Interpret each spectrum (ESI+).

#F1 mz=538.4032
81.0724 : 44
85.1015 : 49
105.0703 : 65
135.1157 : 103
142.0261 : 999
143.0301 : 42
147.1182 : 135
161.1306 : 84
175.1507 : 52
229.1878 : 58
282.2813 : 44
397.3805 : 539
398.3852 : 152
Small ions: 105.0703 C8H9+. No formula scored well. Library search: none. RT = 7.0 min

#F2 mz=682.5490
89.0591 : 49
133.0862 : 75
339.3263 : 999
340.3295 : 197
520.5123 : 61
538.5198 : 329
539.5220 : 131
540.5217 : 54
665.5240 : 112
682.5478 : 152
Composition C36H76NO10+; not identified further. This scan alone may not settle the call. RT = 7.0 min.
Fragment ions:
339.3263 = C22H43O2+
538.5198 = C34H68NO3+
682.5478 = precursor

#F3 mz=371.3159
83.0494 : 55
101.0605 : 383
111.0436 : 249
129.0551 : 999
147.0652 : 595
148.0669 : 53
[M+H]+ of C22H42O4; a weak lead is 2-(2-hydroxyethoxy)ethyl (Z)-octadec-9-enoate, CCCCCCCCC=CCCCCCCCC(=O)OCCOCCO or something close to it. This scan alone may not settle the call. RT = 7.2 min.
Possible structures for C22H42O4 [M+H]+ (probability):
0.52 2-(2-hydroxyethoxy)ethyl (Z)-octadec-9-enoate, CCCCCCCCC=CCCCCCCCC(=O)OCCOCCO
0.48 other
Fragment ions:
83.0494 = C5H7O+
101.0605 = C5H9O2+
111.0436 = C6H7O2+
129.0551 = C6H9O3+
147.0652 = C6H11O4+

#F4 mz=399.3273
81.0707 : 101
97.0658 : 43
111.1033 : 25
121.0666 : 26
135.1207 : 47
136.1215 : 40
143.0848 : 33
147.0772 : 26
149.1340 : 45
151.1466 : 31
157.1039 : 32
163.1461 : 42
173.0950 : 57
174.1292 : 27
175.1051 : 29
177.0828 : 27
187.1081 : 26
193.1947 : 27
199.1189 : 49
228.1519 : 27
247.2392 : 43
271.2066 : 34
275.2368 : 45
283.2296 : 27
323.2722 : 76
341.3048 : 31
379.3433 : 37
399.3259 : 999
Ion formula probably C27H43O2+. This scan alone may not settle the call. RT = 7.2 min

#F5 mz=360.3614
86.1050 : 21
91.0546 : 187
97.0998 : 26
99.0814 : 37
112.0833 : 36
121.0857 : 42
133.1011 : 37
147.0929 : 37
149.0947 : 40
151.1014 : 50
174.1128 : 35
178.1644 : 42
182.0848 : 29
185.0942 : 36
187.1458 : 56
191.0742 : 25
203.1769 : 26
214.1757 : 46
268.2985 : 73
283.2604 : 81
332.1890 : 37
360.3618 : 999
[M]+ of C25H46N; a weak lead is Cetalkonium, CCCCCCCCCCCCCCCC[N+](C)(C)Cc1ccccc1 or something close to it. RT = 7.1 min

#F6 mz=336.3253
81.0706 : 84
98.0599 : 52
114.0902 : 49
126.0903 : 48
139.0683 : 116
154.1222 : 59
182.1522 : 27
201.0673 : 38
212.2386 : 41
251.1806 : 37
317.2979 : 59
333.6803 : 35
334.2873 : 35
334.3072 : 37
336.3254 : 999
Composition C22H42NO+; not identified further. This scan alone may not settle the call. RT = 7.1 min

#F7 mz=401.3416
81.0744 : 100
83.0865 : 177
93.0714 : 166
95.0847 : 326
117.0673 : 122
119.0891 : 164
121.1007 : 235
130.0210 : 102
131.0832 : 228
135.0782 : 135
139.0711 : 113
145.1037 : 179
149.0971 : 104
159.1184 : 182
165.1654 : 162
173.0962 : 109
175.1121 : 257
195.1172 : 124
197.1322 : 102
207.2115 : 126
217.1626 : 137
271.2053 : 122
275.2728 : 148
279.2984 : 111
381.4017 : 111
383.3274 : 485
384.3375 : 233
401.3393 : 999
Composition C27H45O2+; not identified further. RT = 6.9 min

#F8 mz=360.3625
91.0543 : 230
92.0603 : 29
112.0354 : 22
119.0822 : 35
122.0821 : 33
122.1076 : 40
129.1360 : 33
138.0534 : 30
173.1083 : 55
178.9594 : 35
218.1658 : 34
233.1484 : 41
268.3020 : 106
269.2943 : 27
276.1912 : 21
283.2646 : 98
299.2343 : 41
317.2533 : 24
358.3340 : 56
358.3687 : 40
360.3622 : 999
[M]+ of C25H46N; a weak lead is Cetalkonium, CCCCCCCCCCCCCCCC[N+](C)(C)Cc1ccccc1 or something close to it. RT = 7.1 min

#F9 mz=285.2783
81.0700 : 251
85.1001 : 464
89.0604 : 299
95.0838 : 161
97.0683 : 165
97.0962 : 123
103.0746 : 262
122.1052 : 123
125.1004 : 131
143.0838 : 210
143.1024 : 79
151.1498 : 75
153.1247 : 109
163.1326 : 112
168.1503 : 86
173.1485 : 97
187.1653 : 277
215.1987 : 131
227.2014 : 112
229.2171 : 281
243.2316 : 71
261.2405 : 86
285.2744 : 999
Neutral losses: C3H6 to 243.2316. Small ions: 89.0604 C4H9O2+, 81.0700 C6H9+. No formula scored well. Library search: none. RT = 7.2 min

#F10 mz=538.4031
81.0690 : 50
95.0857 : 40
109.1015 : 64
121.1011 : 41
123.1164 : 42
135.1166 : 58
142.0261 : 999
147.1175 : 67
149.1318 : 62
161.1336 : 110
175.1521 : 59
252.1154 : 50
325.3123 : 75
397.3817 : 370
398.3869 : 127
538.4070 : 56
Likely CCC(CCC(C)C1CCC2C3CC=C4CC(OP(=O)(O)OCCN)CCC4(C)C3CCC12C)C(C)C (C31H56NO4P, [M+H]+). Class: Steroids and steroid derivatives. RT = 6.9 min.
Possible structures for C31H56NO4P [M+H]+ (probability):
0.72 CCC(CCC(C)C1CCC2C3CC=C4CC(OP(=O)(O)OCCN)CCC4(C)C3CCC12C)C(C)C
0.28 other
Fragment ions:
81.0690 = C6H9+
95.0857 = C7H11+
109.1015 = C8H13+
121.1011 = C9H13+
123.1164 = C9H15+
135.1166 = C10H15+
142.0261 = C2H9NO4P+
147.1175 = C11H15+
149.1318 = C11H17+
397.3817 = C29H49+
538.4070 = precursor

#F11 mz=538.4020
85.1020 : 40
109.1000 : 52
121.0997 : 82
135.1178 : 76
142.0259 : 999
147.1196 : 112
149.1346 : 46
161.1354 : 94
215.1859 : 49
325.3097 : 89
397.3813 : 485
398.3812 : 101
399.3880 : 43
Likely CCC(CCC(C)C1CCC2C3CC=C4CC(OP(=O)(O)OCCN)CCC4(C)C3CCC12C)C(C)C (C31H56NO4P, [M+H]+). Class: Steroids and steroid derivatives. This scan alone may not settle the call. RT = 6.9 min.
Possible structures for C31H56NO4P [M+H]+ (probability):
0.71 CCC(CCC(C)C1CCC2C3CC=C4CC(OP(=O)(O)OCCN)CCC4(C)C3CCC12C)C(C)C
0.29 other
Fragment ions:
85.1020 = C6H13+ from *C(CC)C(C)C
109.1000 = C8H13+
142.0259 = C2H9NO4P+
397.3813 = C29H49+

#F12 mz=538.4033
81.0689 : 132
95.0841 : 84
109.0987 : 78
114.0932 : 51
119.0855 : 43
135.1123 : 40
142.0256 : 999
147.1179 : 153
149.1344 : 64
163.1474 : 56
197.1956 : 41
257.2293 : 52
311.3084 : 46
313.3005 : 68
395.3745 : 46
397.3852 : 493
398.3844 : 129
Neutral losses: C2H8NO4P to 397.3852. Small ions: 163.1474 C12H19+. No formula scored well. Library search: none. RT = 7.1 min

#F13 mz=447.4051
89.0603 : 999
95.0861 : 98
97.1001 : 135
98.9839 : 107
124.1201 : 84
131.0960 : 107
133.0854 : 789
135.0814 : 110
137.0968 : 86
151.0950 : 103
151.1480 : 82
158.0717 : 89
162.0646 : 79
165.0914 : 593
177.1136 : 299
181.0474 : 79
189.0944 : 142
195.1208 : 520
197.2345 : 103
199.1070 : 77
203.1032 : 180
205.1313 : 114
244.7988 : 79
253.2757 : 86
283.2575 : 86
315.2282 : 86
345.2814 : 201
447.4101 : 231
Composition C26H55O5+; not identified further. This scan alone may not settle the call. RT = 7.2 min

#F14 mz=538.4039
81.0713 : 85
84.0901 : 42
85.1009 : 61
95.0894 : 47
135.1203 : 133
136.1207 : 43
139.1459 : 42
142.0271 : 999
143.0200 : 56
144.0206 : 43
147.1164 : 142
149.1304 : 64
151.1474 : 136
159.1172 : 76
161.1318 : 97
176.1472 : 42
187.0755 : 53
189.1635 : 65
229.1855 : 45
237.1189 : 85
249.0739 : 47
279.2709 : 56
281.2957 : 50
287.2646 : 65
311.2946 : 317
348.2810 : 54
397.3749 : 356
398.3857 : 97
Likely CCC(CCC(C)C1CCC2C3CC=C4CC(OP(=O)(O)OCCN)CCC4(C)C3CCC12C)C(C)C (C31H56NO4P, [M+H]+). Class: Steroids and steroid derivatives. This scan alone may not settle the call. RT = 7.1 min.
Possible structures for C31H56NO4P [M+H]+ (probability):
0.70 CCC(CCC(C)C1CCC2C3CC=C4CC(OP(=O)(O)OCCN)CCC4(C)C3CCC12C)C(C)C
0.30 other
Fragment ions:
85.1009 = C6H13+ from *C(CC)C(C)C
142.0271 = C2H9NO4P+
147.1164 = C11H15+
151.1474 = C11H19+
159.1172 = C12H15+
161.1318 = C12H17+
189.1635 = C14H21+

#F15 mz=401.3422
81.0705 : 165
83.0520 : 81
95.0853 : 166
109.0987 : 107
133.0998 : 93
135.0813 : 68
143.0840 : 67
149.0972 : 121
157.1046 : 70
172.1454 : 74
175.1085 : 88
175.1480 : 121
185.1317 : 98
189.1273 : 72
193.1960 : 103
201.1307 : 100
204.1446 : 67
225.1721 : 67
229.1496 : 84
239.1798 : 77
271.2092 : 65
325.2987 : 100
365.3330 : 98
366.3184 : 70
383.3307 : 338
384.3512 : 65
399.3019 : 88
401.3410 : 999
Composition C27H45O2+; not identified further. RT = 6.9 min

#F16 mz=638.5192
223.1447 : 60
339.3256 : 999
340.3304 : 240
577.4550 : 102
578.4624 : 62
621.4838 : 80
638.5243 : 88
Likely formula C34H68O9 ([M+NH4]+, ion C34H72NO9+). This scan alone may not settle the call. RT = 7.1 min.
Possible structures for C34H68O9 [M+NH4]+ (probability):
0.14 CCCCCCCCCCCCCCCCCCCC(=O)OCCOCCOCCOCCOCCOCCOCCO (in silico)
0.86 other
Fragment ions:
339.3256 = C22H43O2+
578.4624 = C31H64NO8+
638.5243 = precursor

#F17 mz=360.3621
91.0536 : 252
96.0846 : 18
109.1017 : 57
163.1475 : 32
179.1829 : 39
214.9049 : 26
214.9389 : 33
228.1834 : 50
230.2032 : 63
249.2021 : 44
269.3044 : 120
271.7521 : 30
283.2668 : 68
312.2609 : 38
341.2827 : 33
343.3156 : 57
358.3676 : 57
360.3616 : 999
Composition C25H46N+; not identified further. RT = 7.1 min

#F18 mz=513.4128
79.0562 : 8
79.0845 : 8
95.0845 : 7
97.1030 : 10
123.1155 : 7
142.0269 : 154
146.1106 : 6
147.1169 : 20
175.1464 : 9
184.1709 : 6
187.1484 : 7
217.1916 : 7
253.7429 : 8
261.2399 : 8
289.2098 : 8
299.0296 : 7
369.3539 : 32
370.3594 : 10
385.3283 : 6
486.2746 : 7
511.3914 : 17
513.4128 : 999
Ion formula probably C28H58NaO6+. This ion alone may not settle the call. RT = 7.0 min

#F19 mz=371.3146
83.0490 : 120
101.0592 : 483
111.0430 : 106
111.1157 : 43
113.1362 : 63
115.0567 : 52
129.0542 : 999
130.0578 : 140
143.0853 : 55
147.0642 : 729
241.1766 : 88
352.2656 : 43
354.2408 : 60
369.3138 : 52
Tentatively Di(2-ethylhexyl) adipate, CCCCC(CC)COC(=O)CCCCC(=O)OCC(CC)CCCC (C22H42O4, [M+H]+). Class: Fatty Acyls. RT = 7.2 min.
Possible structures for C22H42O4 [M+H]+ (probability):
0.70 Di(2-ethylhexyl) adipate, CCCCC(CC)COC(=O)CCCCC(=O)OCC(CC)CCCC
0.05 bis(2,2,4-trimethylpentyl) hexanedioate, CC(C)CC(C)(C)COC(=O)CCCCC(=O)OCC(C)(C)CC(C)C
0.04 Dioctyl adipate, CCCCCCCCOC(=O)CCCCC(=O)OCCCCCCCC
0.21 other
Fragment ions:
83.0490 = C5H7O+
101.0592 = C5H9O2+
111.0430 = C6H7O2+
111.1157 = C8H15+
129.0542 = C6H9O3+
143.0853 = C11H11+
147.0642 = C6H11O4+

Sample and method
Species: Homo sapiens
Instrument: maXis
Sample: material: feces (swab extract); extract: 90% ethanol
Title: AMG 500 09202016
Keywords: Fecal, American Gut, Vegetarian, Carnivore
